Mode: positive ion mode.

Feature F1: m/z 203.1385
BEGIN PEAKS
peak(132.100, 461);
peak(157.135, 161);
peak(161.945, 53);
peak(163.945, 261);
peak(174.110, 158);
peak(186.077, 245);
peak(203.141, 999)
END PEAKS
Ion formula C9H19N2O3+; adduct and structure open. This scan alone may not settle the call. RT = 51 s

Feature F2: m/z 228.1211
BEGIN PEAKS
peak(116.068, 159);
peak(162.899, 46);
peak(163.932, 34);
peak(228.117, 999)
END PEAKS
Ion formula C9H19NNaO4+; adduct and structure open. This ion alone may not settle the call. RT = 51 s

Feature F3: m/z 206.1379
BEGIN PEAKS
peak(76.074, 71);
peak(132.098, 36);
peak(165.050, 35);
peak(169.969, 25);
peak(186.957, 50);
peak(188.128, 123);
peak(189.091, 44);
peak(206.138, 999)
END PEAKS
[M+H]+ of C9H19NO4; best candidate, uncertain: Dexpanthenol, CC(C)(CO)C(O)C(=O)NCCCO. Confidence 0.61. RT = 52 s.
Ranked candidates for C9H19NO4 [M+H]+: Dexpanthenol, CC(C)(CO)C(O)C(=O)NCCCO, p=0.61; none of these, p=0.39
Peak formulas, by exact mass: 76.074 C3H10NO+; 188.128 C9H18NO3+ (H2O lost); 206.138 precursor

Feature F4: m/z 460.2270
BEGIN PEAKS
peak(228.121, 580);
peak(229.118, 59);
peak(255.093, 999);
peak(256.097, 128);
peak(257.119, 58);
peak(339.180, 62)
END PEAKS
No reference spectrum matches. Ranked ion formulas (unconfirmed): C24H34N3O4S+ (100% of fragment height). RT = 53 s

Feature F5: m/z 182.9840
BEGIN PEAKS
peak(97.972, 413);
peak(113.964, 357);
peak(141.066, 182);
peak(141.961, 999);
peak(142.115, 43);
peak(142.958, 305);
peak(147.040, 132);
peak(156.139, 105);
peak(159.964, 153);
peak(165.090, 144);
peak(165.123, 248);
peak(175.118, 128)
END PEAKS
Reads as inorganic or metal-containing ion. This scan alone may not settle the call. Confidence 0.78. RT = 54 s

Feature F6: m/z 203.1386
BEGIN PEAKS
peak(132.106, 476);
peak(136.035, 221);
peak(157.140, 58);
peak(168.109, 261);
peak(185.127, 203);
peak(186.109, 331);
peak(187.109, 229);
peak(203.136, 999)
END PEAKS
C9H19N2O3+; most likely C9H18N2O3 as [M+H]+. No structure assigned. RT = 54 s

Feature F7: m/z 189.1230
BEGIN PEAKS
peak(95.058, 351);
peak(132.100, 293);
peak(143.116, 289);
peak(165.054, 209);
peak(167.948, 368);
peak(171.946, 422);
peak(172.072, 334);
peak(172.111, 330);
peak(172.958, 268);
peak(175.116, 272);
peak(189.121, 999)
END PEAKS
Ion formula C8H17N2O3+; adduct and structure open. This scan alone may not settle the call. RT = 56 s

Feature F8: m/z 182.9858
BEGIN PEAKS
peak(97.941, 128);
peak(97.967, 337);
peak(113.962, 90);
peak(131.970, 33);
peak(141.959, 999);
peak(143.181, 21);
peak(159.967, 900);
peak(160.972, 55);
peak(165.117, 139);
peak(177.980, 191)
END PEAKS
Reads as inorganic or metal-containing ion. Confidence 0.80. RT = 56 s

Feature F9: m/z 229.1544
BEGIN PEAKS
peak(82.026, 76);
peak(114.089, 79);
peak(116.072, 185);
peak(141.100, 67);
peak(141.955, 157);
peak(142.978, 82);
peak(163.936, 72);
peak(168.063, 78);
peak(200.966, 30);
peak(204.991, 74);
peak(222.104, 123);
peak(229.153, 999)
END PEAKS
Ion formula C11H21N2O3+; adduct and structure open. This scan alone may not settle the call. RT = 59 s

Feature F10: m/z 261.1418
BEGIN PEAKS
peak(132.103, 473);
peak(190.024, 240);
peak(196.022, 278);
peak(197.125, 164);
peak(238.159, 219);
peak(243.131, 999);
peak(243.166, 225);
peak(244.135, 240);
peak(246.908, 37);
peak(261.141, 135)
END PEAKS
Tentatively gamma-Glutamylleucine, CC(C)CC(NC(=O)CCC(N)C(=O)O)C(=O)O or a related isomer (C11H20N2O5, [M+H]+). This scan alone may not settle the call. Confidence 0.53. RT = 59 s.
Ranked candidates for C11H20N2O5 [M+H]+: gamma-Glutamylleucine, CC(C)CC(NC(=O)CCC(N)C(=O)O)C(=O)O, p=0.53; none of these, p=0.47
Peak formulas, by exact mass: 132.103 C6H14NO2+; 243.131 C11H19N2O4+ (H2O lost); 261.141 precursor

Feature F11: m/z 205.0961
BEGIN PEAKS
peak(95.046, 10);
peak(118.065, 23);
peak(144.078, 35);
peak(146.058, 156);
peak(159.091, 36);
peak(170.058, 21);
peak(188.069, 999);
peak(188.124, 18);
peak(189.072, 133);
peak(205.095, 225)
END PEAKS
Likely Tryptophan, NC(Cc1c[nH]c2ccccc12)C(=O)O (C11H12N2O2, [M+H]+). Confidence 0.83. RT = 63 s.
Ranked candidates for C11H12N2O2 [M+H]+: Tryptophan, NC(Cc1c[nH]c2ccccc12)C(=O)O, p=0.83; none of these, p=0.17
Peak formulas, by exact mass: 146.058 C9H8NO+ (C2H5NO lost); 188.069 C11H10NO2+ (NH3 lost); 205.095 precursor

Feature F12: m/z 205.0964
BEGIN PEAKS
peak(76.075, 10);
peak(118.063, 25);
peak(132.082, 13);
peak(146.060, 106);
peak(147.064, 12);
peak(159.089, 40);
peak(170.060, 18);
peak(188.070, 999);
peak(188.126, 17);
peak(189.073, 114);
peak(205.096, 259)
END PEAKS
Likely Tryptophan, NC(Cc1c[nH]c2ccccc12)C(=O)O (C11H12N2O2, [M+H]+). Class: Indoles and derivatives. Confidence 0.83. RT = 64 s.
Ranked candidates for C11H12N2O2 [M+H]+: Tryptophan, NC(Cc1c[nH]c2ccccc12)C(=O)O, p=0.83; none of these, p=0.17
Peak formulas, by exact mass: 146.060 C9H8NO+ (C2H5NO lost); 188.070 C11H10NO2+ (NH3 lost); 205.096 precursor

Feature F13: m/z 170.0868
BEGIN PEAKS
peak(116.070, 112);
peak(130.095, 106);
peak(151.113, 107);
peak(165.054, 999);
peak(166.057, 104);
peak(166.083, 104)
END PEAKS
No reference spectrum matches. No confident formula. RT = 66 s

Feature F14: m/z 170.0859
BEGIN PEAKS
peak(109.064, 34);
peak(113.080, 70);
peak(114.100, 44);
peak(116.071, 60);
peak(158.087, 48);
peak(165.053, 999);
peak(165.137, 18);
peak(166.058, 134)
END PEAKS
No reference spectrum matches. No confident formula. RT = 70 s

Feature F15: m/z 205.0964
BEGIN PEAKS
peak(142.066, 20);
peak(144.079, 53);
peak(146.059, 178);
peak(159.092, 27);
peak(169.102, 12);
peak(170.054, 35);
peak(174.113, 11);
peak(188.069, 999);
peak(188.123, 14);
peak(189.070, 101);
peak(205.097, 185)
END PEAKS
Likely Tryptophan, NC(Cc1c[nH]c2ccccc12)C(=O)O (C11H12N2O2, [M+H]+). Confidence 0.82. RT = 74 s.
Ranked candidates for C11H12N2O2 [M+H]+: Tryptophan, NC(Cc1c[nH]c2ccccc12)C(=O)O, p=0.82; none of these, p=0.18
Peak formulas, by exact mass: 144.079 C10H10N+ (CH3NO2 lost); 146.059 C9H8NO+ (C2H5NO lost); 188.069 C11H10NO2+ (NH3 lost); 205.097 precursor

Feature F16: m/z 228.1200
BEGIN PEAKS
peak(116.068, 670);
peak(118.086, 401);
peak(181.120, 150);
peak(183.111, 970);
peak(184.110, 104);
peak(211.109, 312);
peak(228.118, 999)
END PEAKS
Best ion formula, uncertain: C9H19NNaO4+. This ion alone may not settle the call. RT = 76 s

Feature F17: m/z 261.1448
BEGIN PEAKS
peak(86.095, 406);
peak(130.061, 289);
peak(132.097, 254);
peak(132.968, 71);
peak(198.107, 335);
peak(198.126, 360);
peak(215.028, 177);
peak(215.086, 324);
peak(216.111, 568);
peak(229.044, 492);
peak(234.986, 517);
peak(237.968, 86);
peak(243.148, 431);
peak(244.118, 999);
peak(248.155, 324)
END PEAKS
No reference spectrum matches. No confident formula. Neutral losses: NH3 to 244.118. By mass alone: 86.095 C5H12N+. Commonly read as 86.095 (leucine or isoleucine immonium), though other structures fit. RT = 77 s

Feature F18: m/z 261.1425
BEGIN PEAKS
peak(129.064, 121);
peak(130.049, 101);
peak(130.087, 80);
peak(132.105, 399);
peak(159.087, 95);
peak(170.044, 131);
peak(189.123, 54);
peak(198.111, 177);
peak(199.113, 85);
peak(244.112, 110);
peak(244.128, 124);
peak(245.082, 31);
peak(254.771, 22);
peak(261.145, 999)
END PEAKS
Best ion formula, uncertain: C11H21N2O5+. RT = 79 s

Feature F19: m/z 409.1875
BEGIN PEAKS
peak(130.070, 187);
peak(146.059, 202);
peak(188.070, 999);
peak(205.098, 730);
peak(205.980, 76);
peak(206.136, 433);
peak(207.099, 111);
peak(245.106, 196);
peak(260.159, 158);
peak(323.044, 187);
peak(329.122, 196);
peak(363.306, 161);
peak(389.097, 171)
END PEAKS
Best ion formula, uncertain: C22H25N4O4+. Confidence 0.81. RT = 80 s.
Peak formulas, by exact mass: 146.059 C9H8NO+; 188.070 C11H10NO2+; 205.098 C11H13N2O2+; 245.106 C17H13N2+; 329.122 C16H17N4O4+ (C6H8 lost)

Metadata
Organism: Homo sapiens
Acquired on: maXis
Preparation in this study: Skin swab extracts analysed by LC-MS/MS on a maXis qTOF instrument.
Material: skin swab extract
Data set: skin swabs
Tags: skin swabs, lesions
MassIVE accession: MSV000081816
